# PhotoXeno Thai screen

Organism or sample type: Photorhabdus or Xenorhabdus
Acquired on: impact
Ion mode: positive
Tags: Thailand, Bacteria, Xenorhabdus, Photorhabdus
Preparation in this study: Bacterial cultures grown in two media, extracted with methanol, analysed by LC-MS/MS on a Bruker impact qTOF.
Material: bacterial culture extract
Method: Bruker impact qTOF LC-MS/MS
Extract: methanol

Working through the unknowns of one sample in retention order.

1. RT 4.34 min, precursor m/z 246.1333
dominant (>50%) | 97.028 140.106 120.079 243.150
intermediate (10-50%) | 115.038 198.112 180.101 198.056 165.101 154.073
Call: Ranked ion formulas (unconfirmed): C11H20NO5+, score 0.27. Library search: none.

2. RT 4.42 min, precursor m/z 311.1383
dominant (>50%) | 164.107 [C10H14NO+] 165.066 [C8H9N2O2+]
intermediate (10-50%) | 136.075 [C8H10NO+] 219.150 122.060 [C7H8NO+] 144.044 [C9H6NO+] 183.077 [C8H11N2O3+]
minor (<10%) | 136.110 [C9H14N+] 165.109 120.080 [C8H10N+]
Call: Best ion formula, uncertain: C18H19N2O3+.
Candidates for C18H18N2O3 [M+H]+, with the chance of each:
CCc1cc(CCN2C(=O)c3ccccc3C2=O)c(=O)[nH]c1C (0.30)
none of these (0.70)

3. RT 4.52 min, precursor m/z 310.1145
dominant (>50%) | 230.080 165.065 265.133
intermediate (10-50%) | 262.155 120.080 [C8H10N+] 136.076 [C8H10NO+] 132.066 [C5H10NO3+] 100.075 [C5H10NO+] 175.008 308.178
Call: Best ion formula, uncertain: C15H17N3NaO3+. This ion alone may not settle the call.

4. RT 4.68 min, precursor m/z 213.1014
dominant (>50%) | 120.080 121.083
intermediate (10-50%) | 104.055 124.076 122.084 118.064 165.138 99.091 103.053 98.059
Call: Formula: undetermined. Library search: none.

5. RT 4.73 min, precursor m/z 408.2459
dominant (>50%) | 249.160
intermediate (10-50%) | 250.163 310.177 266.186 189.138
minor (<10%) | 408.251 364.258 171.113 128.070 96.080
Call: Ranked ion formulas (unconfirmed): C21H34N3O5+, score 0.18. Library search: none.

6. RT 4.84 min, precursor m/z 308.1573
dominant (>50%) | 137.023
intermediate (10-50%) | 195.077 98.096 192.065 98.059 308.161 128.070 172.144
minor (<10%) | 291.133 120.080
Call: Ranked ion formulas (unconfirmed): C15H22N3O4+, score 0.74. If right, neutral C15H21N3O4, [M+H]+. If C15H22N3O4+: main product ions: 291.133 C15H19N2O4+, 195.077 C9H11N2O3+, 192.065 C10H10NO3+, 172.144 C8H18N3O+, 137.023 C7H5O3+, 128.070 C6H10NO2+, 120.080 C8H10N+, 98.096 C6H12N+, 98.059 C5H8NO+. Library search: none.

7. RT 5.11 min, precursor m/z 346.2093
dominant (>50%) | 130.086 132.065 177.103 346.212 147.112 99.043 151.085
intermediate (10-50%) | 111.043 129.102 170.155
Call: Ranked ion formulas (unconfirmed): C19H28N3O3+, score 0.22. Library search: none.

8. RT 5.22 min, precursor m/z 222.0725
dominant (>50%) | 121.028 [C7H5O2+]
intermediate (10-50%) | 120.080 [C8H10N+] 191.086 103.053 [C8H7+]
minor (<10%) | 192.092 176.071 [C10H10NO2+ loss of CH2O2] 190.077 134.955 102.090 189.071
Call: C11H12NO4+; most likely C11H11NO4 as [M+H]+. No structure assigned.
